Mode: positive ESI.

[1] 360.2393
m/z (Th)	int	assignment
67.0546	53	C5H7+
79.0545	52	C6H7+
81.0338	34	C5H5O+
81.0701	63	C6H9+
91.0544	30	C7H7+
93.0699	66	C7H9+
95.0493	43	C6H7O+
95.0856	59	C7H11+
97.0648	41	C6H9O+
105.0700	58	C8H9+
107.0492	39	C7H7O+
107.0856	36	C8H11+
109.1012	35	C8H13+
119.0856	40	C9H11+
121.0648	34	C8H9O+
123.0805	50	C8H11O+
139.0754	100	C8H11O2+
147.0805	43	C10H11O+
151.0755	46	C9H11O2+
167.0705	76	C9H11O3+
273.1847	52
291.1952	90
Likely formula C18H30O6 ([M+NH4]+, ion C18H34NO6+). Confidence 0.75. Eluted at 3.8 min.

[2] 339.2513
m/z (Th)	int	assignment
81.0700	13	C6H9+
85.0650	12	C5H9O+
93.0699	11	C7H9+
95.0856	15	C7H11+
99.0804	21	C6H11O+
105.0700	14	C8H9+
107.0855	17	C8H11+
119.0854	11	C9H11+
121.1014	14	C9H13+
127.0754	24	C7H11O2+
147.1165	12	C11H15+
159.1172	17	C12H15+
171.1171	13	C13H15+
177.1274	18	C12H17O+
257.1898	28	C18H25O+ (loss of C2H10O3)
274.1870	13
275.1998	23	C18H27O2+ (loss of C2H8O2)
303.1938	12
305.1744	11
321.2046	49
322.2094	11
339.2511	100	precursor
Ion formula probably C20H35O4+. This spectrum alone may not be enough to confirm it. Confidence 0.56. Eluted at 3.9 min.

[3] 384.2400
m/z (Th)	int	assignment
81.0701	15	C6H9+
93.0700	14	C7H9+
95.0857	20	C7H11+
107.0855	27	C8H11+
109.1012	20	C8H13+
121.1014	16	C9H13+
133.1011	15	C10H13+
149.0962	15	C10H13O+
159.1169	14	C12H15+
167.1067	25	C10H15O2+
171.1168	40	C13H15+
173.1326	20	C13H17+
239.1795	18	C18H23+
257.1899	100	C18H25O+
258.1932	23
275.1997	18	C18H27O2+
285.1844	47	C19H25O2+ (loss of CH9NO4)
303.1951	36	C19H27O3+ (loss of CH7NO3)
321.2052	23	C19H29O4+ (loss of CH5NO2)
331.1908	30	C20H27O4+ (loss of 2 H2O + NH3)
332.1948	15
349.2016	43	C20H29O5+ (loss of H2O + NH3)
Likely formula C20H30O6 ([M+NH4]+, ion C20H34NO6+). Confidence 0.89. Eluted at 3.8 min.

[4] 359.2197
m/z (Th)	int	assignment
67.0546	7	C5H7+
81.0701	9	C6H9+
93.0699	9	C7H9+
95.0856	11	C7H11+
97.0647	7	C6H9O+
105.0699	11	C8H9+
109.1012	9	C8H13+
123.0804	11	C8H11O+
137.0598	9	C8H9O2+
139.0753	15	C8H11O2+
151.0755	13	C9H11O2+
167.0704	11	C9H11O3+
169.0861	11	C9H13O3+
203.1795	14	C15H23+
273.2212	16	C19H29O+ (loss of CH3NaO3)
291.1950	21
301.2154	8
319.2265	9
323.1978	12
341.2088	59	C20H30NaO3+ (loss of H2O)
342.2124	15
359.2199	100	precursor
Likely formula C20H32O4 ([M+Na]+, ion C20H32NaO4+). A better scan would help confirm this. Confidence 0.91. Eluted at 3.9 min.
Candidates for C20H32O4 [M+Na]+, with the chance of each: Prostaglandin A1, CCCCCC(O)C=CC1C=CC(=O)C1CCCCCCC(=O)O 30%; CC1CCC2(C)C(CO)=CCCC2C1(C)CCC(=CC(=O)O)CO 6%; CC(C)=CCCC(=CCCC(C)=CCCC(=CCO)CO)C(=O)O 5%; other 59%

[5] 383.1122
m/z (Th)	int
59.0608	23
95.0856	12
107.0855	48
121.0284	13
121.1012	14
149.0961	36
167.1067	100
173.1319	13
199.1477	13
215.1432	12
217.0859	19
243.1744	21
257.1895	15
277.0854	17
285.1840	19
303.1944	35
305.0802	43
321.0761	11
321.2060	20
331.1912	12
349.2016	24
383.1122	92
Likely formula C21H18O7 ([M+H]+, ion C21H19O7+). Eluted at 3.9 min.

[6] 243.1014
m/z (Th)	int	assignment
91.0543	10	C7H7+
105.0699	7	C8H9+
107.0492	8	C7H7O+
119.0492	19	C8H7O+
121.0648	21	C8H9O+
123.0440	7	C7H7O2+
133.0648	22	C9H9O+
135.0441	3	C8H7O2+
137.0597	3	C8H9O2+
145.0648	3	C10H9O+ (loss of C5H6O2)
147.0805	3	C10H11O+ (loss of C5H4O2)
149.0598	29	C9H9O2+ (loss of C6H6O)
150.0653	4
159.0806	3	C11H11O+ (loss of C4H4O2)
165.0699	4	C13H9+ (loss of C2H6O3)
183.0804	5	C13H11O+ (loss of C2H4O2)
197.0962	4	C14H13O+ (loss of CH2O2)
210.0675	3
211.0753	5	C14H11O2+ (loss of CH4O)
225.0910	5	C15H13O2+ (loss of H2O)
228.0782	3	C14H12O3+•
243.1015	100	precursor
[M+H]+ of C15H14O3; probably Pinostilbene, COc1cc(O)cc(C=Cc2ccc(O)cc2)c1 or a near isomer. Likely class: Stilbenes. Confidence 0.79. Eluted at 3.8 min.
Candidates for C15H14O3 [M+H]+, with the chance of each: Pinostilbene, COc1cc(O)cc(C=Cc2ccc(O)cc2)c1 37%; 3-[2-(2-hydroxyphenyl)ethenyl]-5-methoxyphenol, COc1cc(O)cc(C=Cc2ccccc2O)c1 11%; Desoxyrhapontigenin, COc1ccc(C=Cc2cc(O)cc(O)c2)cc1 5%; 3-[(E)-2-(3-hydroxyphenyl)ethenyl]-5-methoxyphenol, COc1cc(O)cc(C=Cc2cccc(O)c2)c1 3%; other 44%

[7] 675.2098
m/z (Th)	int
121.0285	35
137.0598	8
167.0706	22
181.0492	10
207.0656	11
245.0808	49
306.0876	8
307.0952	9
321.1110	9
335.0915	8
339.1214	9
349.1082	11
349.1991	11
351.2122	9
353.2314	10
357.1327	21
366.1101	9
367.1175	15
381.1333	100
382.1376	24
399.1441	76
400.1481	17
Formula candidates: C36H35O13+ (score 0.11, explains 100%). Eluted at 3.8 min.

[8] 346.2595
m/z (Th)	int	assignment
67.0553	38	C5H7+
69.0703	19	C5H9+
79.0545	20	C6H7+
81.0701	48	C6H9+
83.0857	15	C6H11+
93.0700	30	C7H9+
95.0856	29	C7H11+
97.1013	15	C7H13+
107.0856	24	C8H11+
109.1013	22	C8H13+
119.0856	14	C9H11+
121.0285	25	C7H5O2+
121.1012	20	C9H13+
125.0962	20	C8H13O+
133.1012	19	C10H13+
139.1117	17	C9H15O+
147.1169	20	C11H15+
201.0910	32
275.2003	37	C18H27O2+ (loss of H9NO3)
283.1689	25
293.2105	28	C18H29O3+ (loss of 2 H2O + NH3)
329.1746	100
Likely formula C18H32O5 ([M+NH4]+, ion C18H36NO5+). A better scan would help confirm this. Confidence 0.86. Eluted at 3.9 min.

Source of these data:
Acquired on: Q Exactive
Study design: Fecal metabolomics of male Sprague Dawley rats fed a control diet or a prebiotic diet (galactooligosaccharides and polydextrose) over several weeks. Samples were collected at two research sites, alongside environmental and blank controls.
Run type: medium control
Material: bedding
Dataset: ONR RatStudy
Repository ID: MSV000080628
